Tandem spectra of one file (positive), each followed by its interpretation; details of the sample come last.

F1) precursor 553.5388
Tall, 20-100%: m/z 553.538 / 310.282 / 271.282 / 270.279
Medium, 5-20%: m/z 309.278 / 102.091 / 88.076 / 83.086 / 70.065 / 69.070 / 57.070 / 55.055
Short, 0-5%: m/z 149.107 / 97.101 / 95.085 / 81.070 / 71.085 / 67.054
Best ion formula, uncertain: C35H70NO3+. The selected precursor is its M+1 isotope peak. It comes off at 516 s.

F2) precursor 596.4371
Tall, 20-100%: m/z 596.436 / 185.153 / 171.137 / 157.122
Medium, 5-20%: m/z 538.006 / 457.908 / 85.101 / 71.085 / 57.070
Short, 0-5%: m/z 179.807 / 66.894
Likely CCCCCCCCC(=O)OCCOCCOCCOCCOCCOCCOCCOC(=O)CCCCCC (C30H58O10, [M+NH4]+). Likely class: Glycerolipids. It comes off at 517 s.
Peak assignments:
- m/z 57.070 C4H9+ (piece *CCCC)
- m/z 71.085 C5H11+ (piece *CCCCC)
- m/z 85.101 C6H13+ (piece *CCCCCC)
- m/z 157.122 C9H17O2+
- m/z 171.137 C10H19O2+ (piece *COC(=O)CCCCCCCC)
- m/z 185.153 C11H21O2+ (piece *CCOC(=O)CCCCCCCC)
- m/z 596.436 C30H62NO10+ (precursor)
Chance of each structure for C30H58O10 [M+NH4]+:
- CCCCCCCCC(=O)OCCOCCOCCOCCOCCOCCOCCOC(=O)CCCCCC 75%
- not listed 25%

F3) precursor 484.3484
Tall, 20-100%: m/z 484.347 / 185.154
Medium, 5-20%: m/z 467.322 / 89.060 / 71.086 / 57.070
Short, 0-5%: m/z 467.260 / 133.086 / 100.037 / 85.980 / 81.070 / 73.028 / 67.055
Likely CCCCCCCCC(=O)OCCOCCOCCOCCOCCOCCOCCO (C23H46O9, [M+NH4]+). Likely class: Fatty Acyls. It comes off at 519 s.
Peak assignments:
- m/z 57.070 C4H9+ (piece *CCCC)
- m/z 71.086 C5H11+ (piece *CCCCC)
- m/z 89.060 C4H9O2+ (piece *CCOCCO)
- m/z 185.154 C11H21O2+ (piece *CCOC(=O)CCCCCCCC)
- m/z 467.322 C23H47O9+ (NH3 lost)
- m/z 484.347 C23H50NO9+ (precursor)
Chance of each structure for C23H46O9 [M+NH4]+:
- CCCCCCCCC(=O)OCCOCCOCCOCCOCCOCCOCCO 72%
- not listed 28%

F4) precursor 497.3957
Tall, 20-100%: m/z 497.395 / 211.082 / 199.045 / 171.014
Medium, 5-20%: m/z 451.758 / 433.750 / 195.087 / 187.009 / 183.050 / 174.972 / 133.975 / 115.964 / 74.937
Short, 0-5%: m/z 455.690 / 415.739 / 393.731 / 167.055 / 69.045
By mass alone: 69.045 C3H5N2+. No formula scored well. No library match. It comes off at 520 s.

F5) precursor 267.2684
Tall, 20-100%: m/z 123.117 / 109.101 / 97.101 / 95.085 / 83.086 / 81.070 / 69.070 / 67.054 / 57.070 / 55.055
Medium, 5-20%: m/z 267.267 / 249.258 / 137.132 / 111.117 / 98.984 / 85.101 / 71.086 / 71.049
Tentatively the lipid FOH 18:2 (C18H34O, [M+H]+). It comes off at 521 s.
Peak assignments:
- m/z 55.055 C4H7+
- m/z 57.070 C4H9+
- m/z 67.054 C5H7+
- m/z 69.070 C5H9+
- m/z 71.049 C4H7O+
- m/z 71.086 C5H11+
- m/z 81.070 C6H9+
- m/z 83.086 C6H11+
- m/z 85.101 C6H13+
- m/z 95.085 C7H11+
- m/z 97.101 C7H13+
- m/z 109.101 C8H13+
- m/z 111.117 C8H15+
- m/z 123.117 C9H15+
- m/z 137.132 C10H17+
- m/z 249.258 C18H33+ (H2O lost)
- m/z 267.267 C18H35O+ (precursor)

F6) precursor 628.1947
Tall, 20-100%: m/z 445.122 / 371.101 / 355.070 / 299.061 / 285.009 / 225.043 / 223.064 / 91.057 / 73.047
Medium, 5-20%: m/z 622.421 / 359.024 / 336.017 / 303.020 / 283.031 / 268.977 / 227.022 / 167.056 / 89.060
Likely siloxane background ion. It comes off at 527 s.

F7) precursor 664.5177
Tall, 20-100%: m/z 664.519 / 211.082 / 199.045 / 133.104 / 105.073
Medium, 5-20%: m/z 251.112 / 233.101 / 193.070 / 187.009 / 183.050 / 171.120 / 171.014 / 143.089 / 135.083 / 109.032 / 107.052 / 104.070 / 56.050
By mass alone: 104.070 C4H10NO2+, 56.050 C3H6N+. No formula scored well. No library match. It comes off at 528 s.

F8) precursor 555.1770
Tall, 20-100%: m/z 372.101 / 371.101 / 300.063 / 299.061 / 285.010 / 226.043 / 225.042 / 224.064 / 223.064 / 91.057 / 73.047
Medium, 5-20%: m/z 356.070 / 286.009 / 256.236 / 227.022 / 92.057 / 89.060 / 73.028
By mass alone: 89.060 C4H9O2+, 73.028 C3H5O2+. No formula scored well. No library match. It comes off at 530 s.

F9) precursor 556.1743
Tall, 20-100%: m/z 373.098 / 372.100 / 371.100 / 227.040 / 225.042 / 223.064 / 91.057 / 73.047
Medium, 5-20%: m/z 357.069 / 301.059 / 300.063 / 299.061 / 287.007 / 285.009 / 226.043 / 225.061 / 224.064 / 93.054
By mass alone: 93.054 C3H9O3+. No formula scored well. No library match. It comes off at 530 s.

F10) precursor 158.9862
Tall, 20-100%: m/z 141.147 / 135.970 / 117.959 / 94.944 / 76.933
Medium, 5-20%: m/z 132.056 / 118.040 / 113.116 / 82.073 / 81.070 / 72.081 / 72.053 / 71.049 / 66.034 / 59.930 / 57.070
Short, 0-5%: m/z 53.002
Likely inorganic or metal-containing ion. It comes off at 532 s.

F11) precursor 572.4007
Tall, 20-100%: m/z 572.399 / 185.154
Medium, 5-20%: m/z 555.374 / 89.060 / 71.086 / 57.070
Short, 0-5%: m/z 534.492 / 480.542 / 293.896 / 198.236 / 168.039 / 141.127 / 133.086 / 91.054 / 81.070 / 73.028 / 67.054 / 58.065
Likely CCCCCCCCC(=O)OCCOCCOCCOCCOCCOCCOCCOCCOCCO (C27H54O11, [M+NH4]+). Likely class: Fatty Acyls. It comes off at 533 s.
Peak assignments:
- m/z 57.070 C4H9+ (piece *CCCC)
- m/z 71.086 C5H11+ (piece *CCCCC)
- m/z 89.060 C4H9O2+ (piece *CCOCCO)
- m/z 185.154 C11H21O2+ (piece *CCOC(=O)CCCCCCCC)
- m/z 555.374 C27H55O11+ (NH3 lost)
- m/z 572.399 C27H58NO11+ (precursor)
Chance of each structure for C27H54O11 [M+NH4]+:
- CCCCCCCCC(=O)OCCOCCOCCOCCOCCOCCOCCOCCOCCO 70%
- not listed 30%

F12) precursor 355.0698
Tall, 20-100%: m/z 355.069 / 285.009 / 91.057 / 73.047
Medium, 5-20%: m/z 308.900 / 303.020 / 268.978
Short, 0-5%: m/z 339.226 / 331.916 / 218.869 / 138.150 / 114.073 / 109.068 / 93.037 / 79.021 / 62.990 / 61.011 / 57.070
Likely siloxane background ion. It comes off at 533 s.

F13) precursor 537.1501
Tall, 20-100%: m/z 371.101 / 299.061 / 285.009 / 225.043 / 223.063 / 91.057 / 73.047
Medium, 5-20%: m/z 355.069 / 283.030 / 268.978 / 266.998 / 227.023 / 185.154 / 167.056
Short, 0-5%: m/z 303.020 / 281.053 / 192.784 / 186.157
Likely siloxane background ion. It comes off at 534 s.

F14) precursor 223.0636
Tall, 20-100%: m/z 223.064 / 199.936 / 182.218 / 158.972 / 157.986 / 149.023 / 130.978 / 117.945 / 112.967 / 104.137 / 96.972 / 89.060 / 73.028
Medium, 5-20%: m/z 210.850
By mass alone: 89.060 C4H9O2+, 73.028 C3H5O2+. Often a marker: 89.060 (polyethylene glycol unit); isomers are possible. No formula scored well. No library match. It comes off at 534 s.

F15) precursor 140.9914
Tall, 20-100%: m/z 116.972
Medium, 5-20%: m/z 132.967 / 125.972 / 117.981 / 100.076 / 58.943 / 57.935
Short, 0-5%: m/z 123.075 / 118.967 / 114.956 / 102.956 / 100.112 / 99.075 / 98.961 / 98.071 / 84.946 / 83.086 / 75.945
Likely inorganic or metal-containing ion. It comes off at 535 s.

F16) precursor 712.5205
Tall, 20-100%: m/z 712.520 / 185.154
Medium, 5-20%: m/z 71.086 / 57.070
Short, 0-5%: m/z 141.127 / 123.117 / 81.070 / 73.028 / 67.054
Tentatively CCCCCCCCC(=O)OCCOCCOCCOCCOCCOCCOCCOCCOCCOC(=O)CCCCCCCC (C36H70O12, [M+NH4]+). Likely class: Glycerolipids. It comes off at 535 s.
Peak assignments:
- m/z 57.070 C4H9+
- m/z 71.086 C5H11+
- m/z 81.070 C6H9+
- m/z 185.154 C11H21O2+
- m/z 712.520 C36H74NO12+ (precursor)
Chance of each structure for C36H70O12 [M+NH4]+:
- CCCCCCCCC(=O)OCCOCCOCCOCCOCCOCCOCCOCCOCCOC(=O)CCCCCCCC 68%
- not listed 32%

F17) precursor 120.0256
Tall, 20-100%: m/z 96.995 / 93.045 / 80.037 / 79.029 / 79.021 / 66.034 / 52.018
No formula scored well. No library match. It comes off at 537 s.

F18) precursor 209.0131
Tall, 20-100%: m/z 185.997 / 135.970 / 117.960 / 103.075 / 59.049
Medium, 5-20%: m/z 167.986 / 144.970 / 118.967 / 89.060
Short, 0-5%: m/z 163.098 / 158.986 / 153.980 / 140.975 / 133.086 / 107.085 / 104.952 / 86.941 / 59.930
Likely inorganic or metal-containing ion. It comes off at 540 s.

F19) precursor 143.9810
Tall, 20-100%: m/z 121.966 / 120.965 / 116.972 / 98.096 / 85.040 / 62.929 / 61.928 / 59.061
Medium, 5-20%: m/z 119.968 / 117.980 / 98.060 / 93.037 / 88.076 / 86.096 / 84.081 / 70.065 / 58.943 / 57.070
No formula scored well. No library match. It comes off at 540 s.

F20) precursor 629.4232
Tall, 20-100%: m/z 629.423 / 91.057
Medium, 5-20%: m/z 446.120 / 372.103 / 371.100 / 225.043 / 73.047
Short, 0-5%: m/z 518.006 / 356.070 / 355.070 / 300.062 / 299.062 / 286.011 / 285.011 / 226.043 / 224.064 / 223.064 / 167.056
Composition C32H62NaO10+; not identified further. This ion alone may not settle the call. It comes off at 542 s.

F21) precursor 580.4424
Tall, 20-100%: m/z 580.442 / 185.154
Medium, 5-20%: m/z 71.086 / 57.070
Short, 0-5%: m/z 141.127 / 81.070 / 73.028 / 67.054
Likely CCCCCCCCC(=O)OCCOCCOCCOCCOCCOCCOC(=O)CCCCCCCC (C30H58O9, [M+NH4]+). Likely class: Glycerolipids. It comes off at 542 s.
Peak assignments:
- m/z 57.070 C4H9+ (piece *CCCC)
- m/z 71.086 C5H11+ (piece *CCCCC)
- m/z 81.070 C6H9+
- m/z 185.154 C11H21O2+ (piece *CCOC(=O)CCCCCCCC)
- m/z 580.442 C30H62NO9+ (precursor)
Chance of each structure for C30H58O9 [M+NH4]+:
- CCCCCCCCC(=O)OCCOCCOCCOCCOCCOCCOC(=O)CCCCCCCC 77%
- not listed 23%

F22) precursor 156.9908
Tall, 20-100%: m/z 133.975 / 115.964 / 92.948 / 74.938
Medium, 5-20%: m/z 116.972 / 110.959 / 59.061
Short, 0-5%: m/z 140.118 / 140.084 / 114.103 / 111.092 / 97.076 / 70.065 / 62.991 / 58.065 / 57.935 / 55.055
Likely inorganic or metal-containing ion. It comes off at 544 s.

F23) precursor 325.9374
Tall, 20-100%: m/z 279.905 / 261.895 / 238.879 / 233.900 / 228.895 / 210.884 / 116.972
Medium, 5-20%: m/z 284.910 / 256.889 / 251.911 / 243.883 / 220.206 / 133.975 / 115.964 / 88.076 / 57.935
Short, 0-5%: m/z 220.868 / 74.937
Likely inorganic or metal-containing ion. It comes off at 545 s.

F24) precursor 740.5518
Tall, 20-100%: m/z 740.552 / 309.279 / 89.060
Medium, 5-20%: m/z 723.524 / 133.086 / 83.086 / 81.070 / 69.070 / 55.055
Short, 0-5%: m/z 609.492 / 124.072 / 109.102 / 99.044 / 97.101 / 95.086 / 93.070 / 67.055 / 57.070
C38H78NO12+; most likely C38H74O12 as [M+NH4]+. No structure assigned. It comes off at 547 s.
Peak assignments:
- m/z 55.055 C4H7+
- m/z 57.070 C4H9+
- m/z 67.055 C5H7+
- m/z 69.070 C5H9+
- m/z 81.070 C6H9+
- m/z 83.086 C6H11+
- m/z 89.060 C4H9O2+
- m/z 95.086 C7H11+
- m/z 97.101 C7H13+
- m/z 99.044 C5H7O2+
- m/z 109.102 C8H13+
- m/z 133.086 C6H13O3+
- m/z 309.279 C20H37O2+
- m/z 723.524 C38H75O12+ (NH3 lost)
- m/z 740.552 C38H78NO12+ (precursor)
Chance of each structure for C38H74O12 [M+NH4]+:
- CCCCCCCCC=CCCCCCCCC(=O)OCCOCCOCCOCCOCCOCCOCCOCCOCCOCCO (in silico) 20%
- not listed 80%

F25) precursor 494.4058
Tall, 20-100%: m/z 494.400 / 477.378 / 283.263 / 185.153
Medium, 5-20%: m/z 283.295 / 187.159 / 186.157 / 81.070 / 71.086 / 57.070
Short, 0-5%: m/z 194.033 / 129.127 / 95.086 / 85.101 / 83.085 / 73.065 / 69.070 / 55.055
Neutral losses: NH3 to 477.378. Formula candidates: C26H56NO7+ (score 0.73, explains 57%). The first would be C26H52O7 as [M+NH4]+. If C26H56NO7+: assigned ions: 477.378 C26H53O7+, 185.153 C11H21O2+, 81.070 C6H9+, 71.086 C5H11+, 69.070 C5H9+, 57.070 C4H9+. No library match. It comes off at 547 s.

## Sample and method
Acquired on: Q Exactive
Study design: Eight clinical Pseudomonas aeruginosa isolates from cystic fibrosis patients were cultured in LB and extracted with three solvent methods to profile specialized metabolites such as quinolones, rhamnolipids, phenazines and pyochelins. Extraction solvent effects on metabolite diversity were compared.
Run details: run type: blank
Title: P aeruginosa specialized metabolome
Keywords: cystic fibrosis, pseudomonas
